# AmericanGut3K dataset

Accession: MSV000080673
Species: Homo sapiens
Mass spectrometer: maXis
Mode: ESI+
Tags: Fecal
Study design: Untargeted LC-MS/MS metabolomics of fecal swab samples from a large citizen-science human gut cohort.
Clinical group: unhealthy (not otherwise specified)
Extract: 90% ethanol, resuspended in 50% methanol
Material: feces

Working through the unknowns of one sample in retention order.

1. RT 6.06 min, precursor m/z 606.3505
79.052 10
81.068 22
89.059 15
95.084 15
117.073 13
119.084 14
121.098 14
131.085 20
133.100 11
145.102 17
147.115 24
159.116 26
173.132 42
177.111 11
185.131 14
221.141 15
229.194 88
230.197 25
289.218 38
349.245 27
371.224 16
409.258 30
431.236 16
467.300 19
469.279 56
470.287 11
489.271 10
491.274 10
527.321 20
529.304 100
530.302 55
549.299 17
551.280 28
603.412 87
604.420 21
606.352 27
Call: Ion formula probably C29H52NO12+. A better scan would help confirm this.

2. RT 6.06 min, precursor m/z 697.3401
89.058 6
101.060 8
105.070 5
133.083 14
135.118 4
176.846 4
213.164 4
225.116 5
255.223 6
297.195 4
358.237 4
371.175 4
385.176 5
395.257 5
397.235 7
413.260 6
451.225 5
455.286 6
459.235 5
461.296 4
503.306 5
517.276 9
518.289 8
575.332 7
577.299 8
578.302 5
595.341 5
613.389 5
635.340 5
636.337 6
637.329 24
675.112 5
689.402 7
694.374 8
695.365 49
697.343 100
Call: Losses from the precursor: C6H12O6 to 517.276. Ion formula probably C33H54NaO14+. A better scan would help confirm this.

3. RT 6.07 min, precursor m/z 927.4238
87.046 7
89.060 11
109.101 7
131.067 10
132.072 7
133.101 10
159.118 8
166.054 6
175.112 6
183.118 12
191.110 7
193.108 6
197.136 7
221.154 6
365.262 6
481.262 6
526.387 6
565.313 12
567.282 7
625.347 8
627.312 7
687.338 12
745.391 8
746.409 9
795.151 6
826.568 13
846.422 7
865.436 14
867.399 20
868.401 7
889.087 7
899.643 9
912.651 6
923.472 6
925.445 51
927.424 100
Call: Losses from the precursor: C2H4O2 to 867.399. Small ions: 133.101 C10H13+, 109.101 C8H13+, 89.060 C4H9O2+.

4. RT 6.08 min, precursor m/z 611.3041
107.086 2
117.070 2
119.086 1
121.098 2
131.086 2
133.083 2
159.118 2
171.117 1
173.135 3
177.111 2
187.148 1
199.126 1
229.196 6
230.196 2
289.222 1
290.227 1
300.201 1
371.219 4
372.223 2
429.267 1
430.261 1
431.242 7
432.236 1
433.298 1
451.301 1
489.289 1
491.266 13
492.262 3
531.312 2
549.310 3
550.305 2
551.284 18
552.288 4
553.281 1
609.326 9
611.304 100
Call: Losses from the precursor: C2H4O2 to 551.284, C6H12O6 to 431.242. Ion formula probably C29H48NaO12+. A better scan would help confirm this.

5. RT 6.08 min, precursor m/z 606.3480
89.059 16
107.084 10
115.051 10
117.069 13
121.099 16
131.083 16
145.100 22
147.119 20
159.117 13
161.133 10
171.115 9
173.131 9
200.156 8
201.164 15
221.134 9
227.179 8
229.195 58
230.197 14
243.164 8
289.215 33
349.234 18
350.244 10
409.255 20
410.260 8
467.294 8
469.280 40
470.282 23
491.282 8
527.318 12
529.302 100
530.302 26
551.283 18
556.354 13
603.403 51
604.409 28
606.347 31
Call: Ion formula probably C29H52NO12+. A better scan would help confirm this. Estimated probability 0.70.

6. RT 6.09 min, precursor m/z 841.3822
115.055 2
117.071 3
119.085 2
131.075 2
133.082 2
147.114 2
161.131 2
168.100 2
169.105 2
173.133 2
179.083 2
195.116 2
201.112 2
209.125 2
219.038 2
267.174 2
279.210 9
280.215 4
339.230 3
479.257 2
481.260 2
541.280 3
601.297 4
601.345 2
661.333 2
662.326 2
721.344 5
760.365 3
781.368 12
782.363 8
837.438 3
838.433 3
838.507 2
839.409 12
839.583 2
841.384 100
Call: Ion formula probably C41H54N8NaO10+. A better scan would help confirm this. Estimated probability 0.67.

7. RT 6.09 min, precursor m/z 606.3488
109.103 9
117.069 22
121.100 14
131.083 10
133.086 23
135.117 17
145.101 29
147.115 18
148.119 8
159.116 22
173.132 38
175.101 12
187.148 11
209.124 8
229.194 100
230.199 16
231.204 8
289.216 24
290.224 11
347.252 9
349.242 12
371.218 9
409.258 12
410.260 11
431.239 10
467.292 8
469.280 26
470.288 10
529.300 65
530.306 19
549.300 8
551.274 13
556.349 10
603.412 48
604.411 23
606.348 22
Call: Ion formula probably C29H52NO12+. A better scan would help confirm this. Estimated probability 0.69.

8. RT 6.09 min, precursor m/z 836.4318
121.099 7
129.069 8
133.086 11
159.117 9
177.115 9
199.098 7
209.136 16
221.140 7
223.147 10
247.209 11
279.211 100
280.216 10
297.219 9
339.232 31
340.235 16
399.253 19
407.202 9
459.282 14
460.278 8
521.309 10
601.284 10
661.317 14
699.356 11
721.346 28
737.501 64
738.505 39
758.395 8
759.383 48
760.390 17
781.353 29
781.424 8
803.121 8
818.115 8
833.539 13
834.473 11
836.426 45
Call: Small ions: 159.117 C12H15+, 133.086 C6H13O3+, 129.069 C10H9+.

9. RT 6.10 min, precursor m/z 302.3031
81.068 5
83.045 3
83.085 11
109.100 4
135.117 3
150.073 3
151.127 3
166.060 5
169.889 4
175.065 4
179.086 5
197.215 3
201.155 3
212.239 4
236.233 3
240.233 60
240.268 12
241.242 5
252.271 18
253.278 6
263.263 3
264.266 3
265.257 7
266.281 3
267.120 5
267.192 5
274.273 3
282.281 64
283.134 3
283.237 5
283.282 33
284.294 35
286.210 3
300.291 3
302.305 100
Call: Small ions: 83.085 C6H11+.

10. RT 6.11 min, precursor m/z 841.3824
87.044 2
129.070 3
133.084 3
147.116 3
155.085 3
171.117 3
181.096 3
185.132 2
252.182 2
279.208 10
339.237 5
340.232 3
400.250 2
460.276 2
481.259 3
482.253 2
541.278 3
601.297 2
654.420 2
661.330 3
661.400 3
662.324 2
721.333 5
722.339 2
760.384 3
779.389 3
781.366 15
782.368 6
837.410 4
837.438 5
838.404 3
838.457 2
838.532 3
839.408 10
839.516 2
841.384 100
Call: Ion formula probably C41H54N8NaO10+. A better scan would help confirm this. Estimated probability 0.69.

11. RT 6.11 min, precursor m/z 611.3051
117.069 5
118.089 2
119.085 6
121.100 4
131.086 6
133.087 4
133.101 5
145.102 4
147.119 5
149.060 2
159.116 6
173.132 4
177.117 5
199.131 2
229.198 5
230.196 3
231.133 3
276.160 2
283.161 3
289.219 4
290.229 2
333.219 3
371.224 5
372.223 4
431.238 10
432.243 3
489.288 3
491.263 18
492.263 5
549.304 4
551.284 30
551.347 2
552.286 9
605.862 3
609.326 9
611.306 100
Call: Losses from the precursor: C2H4O2 to 551.284. Ion formula probably C29H48NaO12+. A better scan would help confirm this. Estimated probability 0.77.

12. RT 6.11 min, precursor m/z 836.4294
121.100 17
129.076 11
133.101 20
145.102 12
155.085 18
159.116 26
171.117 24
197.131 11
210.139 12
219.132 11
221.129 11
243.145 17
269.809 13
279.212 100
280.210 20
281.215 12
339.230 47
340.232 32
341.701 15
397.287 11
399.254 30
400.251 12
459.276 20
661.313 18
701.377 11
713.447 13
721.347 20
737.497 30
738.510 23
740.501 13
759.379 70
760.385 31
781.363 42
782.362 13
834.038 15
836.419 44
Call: Ion formula probably C39H66NO18+. This ion alone may not settle the call. Estimated probability 0.55.

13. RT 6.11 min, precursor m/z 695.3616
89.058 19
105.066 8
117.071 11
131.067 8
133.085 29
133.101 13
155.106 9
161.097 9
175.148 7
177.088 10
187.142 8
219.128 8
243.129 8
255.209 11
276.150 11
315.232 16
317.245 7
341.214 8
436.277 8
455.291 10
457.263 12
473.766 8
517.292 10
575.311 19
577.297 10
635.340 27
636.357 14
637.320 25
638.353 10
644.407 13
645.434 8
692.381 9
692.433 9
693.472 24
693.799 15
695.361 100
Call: Losses from the precursor: C2H4O2 to 635.340. Ion formula probably C36H55O13+. A better scan would help confirm this.

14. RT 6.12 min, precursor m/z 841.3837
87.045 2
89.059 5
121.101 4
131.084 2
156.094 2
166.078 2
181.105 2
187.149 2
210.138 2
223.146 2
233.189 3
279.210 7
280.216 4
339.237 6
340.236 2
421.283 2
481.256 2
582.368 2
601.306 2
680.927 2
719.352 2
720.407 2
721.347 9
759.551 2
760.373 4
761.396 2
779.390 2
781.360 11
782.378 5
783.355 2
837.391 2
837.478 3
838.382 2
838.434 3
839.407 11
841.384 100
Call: Losses from the precursor: C2H4O2 to 781.360. Ion formula probably C41H54N8NaO10+. A better scan would help confirm this. Estimated probability 0.74.

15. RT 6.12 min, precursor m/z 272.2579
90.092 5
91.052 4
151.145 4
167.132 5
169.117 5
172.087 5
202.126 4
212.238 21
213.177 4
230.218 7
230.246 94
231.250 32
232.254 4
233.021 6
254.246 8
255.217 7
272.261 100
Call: Losses from the precursor: C2H2O to 230.246. Small ions: 90.092 C4H12NO+.
